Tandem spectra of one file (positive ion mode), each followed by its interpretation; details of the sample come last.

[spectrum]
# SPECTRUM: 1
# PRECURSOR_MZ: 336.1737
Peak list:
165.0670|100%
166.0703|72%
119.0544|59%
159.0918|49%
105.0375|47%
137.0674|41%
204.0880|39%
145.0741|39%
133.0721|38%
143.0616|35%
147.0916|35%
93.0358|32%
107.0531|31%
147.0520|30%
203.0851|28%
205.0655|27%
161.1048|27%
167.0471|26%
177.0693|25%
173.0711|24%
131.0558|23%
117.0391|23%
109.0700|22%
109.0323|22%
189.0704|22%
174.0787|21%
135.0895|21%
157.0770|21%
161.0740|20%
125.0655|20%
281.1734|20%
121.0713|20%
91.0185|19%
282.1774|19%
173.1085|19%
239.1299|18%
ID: Fragments with one fitting formula: 159.0918 C10H11N2+, 147.0916 C9H11N2+. Often a marker: 159.0918 (tryptophan immonium); isomers are possible. Formula: undetermined. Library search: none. It comes off at 4.7 min.

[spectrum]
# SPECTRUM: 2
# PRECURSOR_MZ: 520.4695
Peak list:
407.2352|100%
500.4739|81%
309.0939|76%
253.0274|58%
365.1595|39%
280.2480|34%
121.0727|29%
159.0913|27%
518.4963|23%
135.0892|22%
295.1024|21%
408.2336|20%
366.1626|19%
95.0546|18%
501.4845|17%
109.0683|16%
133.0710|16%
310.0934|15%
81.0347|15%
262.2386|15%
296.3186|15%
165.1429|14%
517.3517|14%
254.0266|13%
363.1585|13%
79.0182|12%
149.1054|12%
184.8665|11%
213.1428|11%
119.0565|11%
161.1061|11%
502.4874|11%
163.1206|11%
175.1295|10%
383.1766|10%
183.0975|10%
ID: Fragments with one fitting formula: 159.0913 C10H11N2+, 79.0182 C5H3O+. Often a marker: 159.0913 (tryptophan immonium); isomers are possible. Formula: undetermined. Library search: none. It comes off at 9.4 min.

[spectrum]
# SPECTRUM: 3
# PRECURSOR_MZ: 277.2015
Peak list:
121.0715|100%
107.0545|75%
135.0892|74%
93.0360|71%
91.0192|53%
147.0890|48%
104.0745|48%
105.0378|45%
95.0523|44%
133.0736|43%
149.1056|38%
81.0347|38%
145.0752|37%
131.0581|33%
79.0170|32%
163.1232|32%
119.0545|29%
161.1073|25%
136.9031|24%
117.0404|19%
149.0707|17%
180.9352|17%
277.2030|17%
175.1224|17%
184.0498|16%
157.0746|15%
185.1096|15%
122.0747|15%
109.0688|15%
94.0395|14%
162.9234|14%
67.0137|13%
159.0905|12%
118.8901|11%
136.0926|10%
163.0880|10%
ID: Best ion formula, uncertain: C14H29O5+. This spectrum alone may not be enough to confirm it. Much of the strong signal is not assigned to this ion. It comes off at 6.4 min.

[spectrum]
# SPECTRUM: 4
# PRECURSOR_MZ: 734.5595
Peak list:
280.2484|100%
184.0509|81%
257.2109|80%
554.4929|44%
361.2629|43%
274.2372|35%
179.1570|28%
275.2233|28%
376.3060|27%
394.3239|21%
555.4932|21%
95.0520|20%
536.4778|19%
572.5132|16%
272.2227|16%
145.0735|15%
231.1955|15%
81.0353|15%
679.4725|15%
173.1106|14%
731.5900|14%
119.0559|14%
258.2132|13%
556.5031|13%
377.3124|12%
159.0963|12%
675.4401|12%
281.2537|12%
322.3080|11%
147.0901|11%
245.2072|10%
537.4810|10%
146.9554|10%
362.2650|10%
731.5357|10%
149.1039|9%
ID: Neutral losses: C6H12O6 to 554.4929. Formula: undetermined. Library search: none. It comes off at 9.3 min.

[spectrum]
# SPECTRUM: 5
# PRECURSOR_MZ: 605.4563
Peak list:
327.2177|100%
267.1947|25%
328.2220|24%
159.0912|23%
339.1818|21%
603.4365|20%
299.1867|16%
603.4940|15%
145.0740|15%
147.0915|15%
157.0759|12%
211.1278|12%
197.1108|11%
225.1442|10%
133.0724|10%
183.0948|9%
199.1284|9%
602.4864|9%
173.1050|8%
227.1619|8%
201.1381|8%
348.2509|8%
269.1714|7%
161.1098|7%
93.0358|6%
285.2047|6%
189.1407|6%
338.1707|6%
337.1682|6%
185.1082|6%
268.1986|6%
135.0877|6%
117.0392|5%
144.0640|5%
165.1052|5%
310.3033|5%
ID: Fragments with one fitting formula: 159.0912 C10H11N2+, 157.0759 C10H9N2+, 147.0915 C9H11N2+. Often a marker: 159.0912 (tryptophan immonium); isomers are possible. Formula: undetermined. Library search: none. It comes off at 9.9 min.

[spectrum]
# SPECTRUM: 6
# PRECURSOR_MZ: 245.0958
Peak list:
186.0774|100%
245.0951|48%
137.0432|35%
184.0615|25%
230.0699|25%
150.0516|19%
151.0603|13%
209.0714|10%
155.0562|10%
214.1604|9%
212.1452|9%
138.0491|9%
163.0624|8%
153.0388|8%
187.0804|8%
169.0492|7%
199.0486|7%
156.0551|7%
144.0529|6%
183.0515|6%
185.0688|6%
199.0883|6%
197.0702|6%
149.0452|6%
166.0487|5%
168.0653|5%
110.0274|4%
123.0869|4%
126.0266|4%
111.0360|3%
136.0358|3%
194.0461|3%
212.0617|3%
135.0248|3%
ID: Formula: undetermined. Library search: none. It comes off at 0.3 min.

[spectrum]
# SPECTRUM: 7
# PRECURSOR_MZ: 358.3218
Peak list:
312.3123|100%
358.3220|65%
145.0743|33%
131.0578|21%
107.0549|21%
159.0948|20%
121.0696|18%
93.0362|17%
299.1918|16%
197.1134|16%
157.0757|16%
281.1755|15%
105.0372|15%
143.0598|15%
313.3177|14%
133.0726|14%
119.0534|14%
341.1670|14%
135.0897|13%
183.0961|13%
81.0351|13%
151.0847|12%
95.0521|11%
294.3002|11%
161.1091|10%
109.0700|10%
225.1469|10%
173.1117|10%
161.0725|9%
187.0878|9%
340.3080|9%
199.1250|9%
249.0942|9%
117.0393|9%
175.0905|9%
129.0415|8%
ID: Fragments with one fitting formula: 157.0757 C10H9N2+, 143.0598 C9H7N2+. Formula: undetermined. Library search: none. It comes off at 5.8 min.

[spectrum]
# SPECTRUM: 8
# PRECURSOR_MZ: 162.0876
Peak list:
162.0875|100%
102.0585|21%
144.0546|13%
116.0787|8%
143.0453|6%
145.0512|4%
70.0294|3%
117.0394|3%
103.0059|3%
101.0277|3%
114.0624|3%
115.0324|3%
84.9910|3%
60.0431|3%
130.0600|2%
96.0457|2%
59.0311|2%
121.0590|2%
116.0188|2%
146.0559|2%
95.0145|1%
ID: Neutral losses: CH4O to 130.0600. Formula: undetermined. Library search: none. It comes off at 0.3 min.

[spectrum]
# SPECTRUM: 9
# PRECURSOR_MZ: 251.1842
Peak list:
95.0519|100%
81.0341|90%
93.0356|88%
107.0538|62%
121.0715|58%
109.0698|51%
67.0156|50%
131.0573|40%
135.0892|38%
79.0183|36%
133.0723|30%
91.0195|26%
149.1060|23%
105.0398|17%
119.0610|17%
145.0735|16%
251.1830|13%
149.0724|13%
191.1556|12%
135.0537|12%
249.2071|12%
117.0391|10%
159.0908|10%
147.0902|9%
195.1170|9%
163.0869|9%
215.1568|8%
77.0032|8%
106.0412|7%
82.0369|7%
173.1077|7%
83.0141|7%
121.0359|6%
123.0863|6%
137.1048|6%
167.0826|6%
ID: Formula: undetermined. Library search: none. It comes off at 6.0 min.

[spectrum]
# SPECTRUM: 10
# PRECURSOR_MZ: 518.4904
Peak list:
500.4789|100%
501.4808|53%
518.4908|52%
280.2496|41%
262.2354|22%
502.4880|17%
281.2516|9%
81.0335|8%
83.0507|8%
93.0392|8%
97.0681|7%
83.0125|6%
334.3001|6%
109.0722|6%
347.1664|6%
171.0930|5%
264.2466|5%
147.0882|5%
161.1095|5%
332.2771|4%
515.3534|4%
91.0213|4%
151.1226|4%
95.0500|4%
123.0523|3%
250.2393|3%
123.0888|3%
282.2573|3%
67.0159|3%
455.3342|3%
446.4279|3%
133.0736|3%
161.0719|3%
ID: Neutral losses: H2O to 500.4789. Fragments with one fitting formula: 83.0125 C4H3O2+, 81.0335 C5H5O+. Formula: undetermined. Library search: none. It comes off at 9.1 min.

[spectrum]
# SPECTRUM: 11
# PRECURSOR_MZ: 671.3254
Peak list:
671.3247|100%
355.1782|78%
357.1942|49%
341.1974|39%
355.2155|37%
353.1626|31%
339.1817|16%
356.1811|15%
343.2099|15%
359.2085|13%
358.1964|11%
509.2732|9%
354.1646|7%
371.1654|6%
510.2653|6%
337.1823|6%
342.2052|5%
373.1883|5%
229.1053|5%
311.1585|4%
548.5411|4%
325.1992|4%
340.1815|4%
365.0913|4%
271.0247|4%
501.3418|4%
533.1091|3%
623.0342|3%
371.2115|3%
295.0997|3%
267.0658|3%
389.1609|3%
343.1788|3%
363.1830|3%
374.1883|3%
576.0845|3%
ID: Candidate ion formulas, none certain: C29H55N2O11S2+ (score 0.17, explains 97%). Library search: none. It comes off at 4.0 min.

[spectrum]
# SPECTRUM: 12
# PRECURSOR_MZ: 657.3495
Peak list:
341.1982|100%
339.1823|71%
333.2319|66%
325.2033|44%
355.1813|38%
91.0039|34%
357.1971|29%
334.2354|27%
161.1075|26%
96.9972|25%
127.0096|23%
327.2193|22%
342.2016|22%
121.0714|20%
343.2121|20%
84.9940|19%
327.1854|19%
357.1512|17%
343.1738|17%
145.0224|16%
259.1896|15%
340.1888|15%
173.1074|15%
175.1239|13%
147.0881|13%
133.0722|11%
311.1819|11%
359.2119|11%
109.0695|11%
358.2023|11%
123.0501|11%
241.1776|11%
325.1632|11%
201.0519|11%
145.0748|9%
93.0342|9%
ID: Fragments with one fitting formula: 173.1074 C11H13N2+, 161.1075 C10H13N2+. Formula: undetermined. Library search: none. It comes off at 4.3 min.

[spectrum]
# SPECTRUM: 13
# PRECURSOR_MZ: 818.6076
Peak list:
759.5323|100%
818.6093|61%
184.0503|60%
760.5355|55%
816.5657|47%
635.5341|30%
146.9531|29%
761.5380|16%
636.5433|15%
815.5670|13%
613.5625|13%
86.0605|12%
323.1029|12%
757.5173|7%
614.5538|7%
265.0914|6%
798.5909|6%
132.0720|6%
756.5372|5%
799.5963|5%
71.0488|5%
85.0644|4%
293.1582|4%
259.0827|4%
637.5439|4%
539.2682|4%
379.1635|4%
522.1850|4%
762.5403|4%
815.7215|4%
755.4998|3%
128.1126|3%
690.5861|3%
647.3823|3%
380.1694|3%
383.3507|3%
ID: Neutral losses: C3H9N to 759.5323. Fragments with one fitting formula: 86.0605 C4H8NO+. Formula: undetermined. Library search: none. It comes off at 9.8 min.

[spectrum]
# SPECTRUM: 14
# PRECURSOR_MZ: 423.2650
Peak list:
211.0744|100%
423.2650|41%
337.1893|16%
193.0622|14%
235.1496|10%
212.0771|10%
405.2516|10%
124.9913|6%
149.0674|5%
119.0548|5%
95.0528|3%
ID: C26H35N2O3+; most likely C26H34N2O3 as [M+H]+. No structure assigned. This scan alone may not settle the call. It comes off at 5.9 min.
Peak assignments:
  m/z 423.2650 C26H35N2O3+ precursor
  m/z 211.0744 C14H11O2+

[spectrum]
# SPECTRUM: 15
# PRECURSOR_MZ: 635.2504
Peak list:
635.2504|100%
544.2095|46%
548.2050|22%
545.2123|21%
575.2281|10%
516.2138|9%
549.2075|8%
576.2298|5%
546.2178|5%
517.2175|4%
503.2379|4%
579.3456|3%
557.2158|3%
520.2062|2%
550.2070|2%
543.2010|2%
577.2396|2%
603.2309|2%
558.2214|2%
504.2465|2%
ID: Neutral losses: C2H4O2 to 575.2281. Candidate ion formulas, none certain: C34H34F3N4O5+ (score 0.08, explains 93%). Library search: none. It comes off at 7.3 min.

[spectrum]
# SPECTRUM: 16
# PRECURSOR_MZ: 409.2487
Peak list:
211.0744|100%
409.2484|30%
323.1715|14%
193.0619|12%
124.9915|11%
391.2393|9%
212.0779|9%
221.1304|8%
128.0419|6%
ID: Best ion formula, uncertain: C25H33N2O3+. It comes off at 5.7 min.
Peak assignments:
  m/z 409.2484 C25H33N2O3+ precursor
  m/z 391.2393 C25H31N2O2+
  m/z 211.0744 C14H11O2+

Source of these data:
Sample origin: Sarcophyton glaucum
Acquired on: maXis
Sample: material: soft coral crude extract; setting: Turtle Cove; method: C18 reverse phase, ESI positive, maXis; latitude and longitude as deposited: 7.08 N, 134.26 E; extract: dichloromethane-methanol (1:1); strain: S. glaucum clade D
Project: Sarcophyton coral samples from Palau
Repository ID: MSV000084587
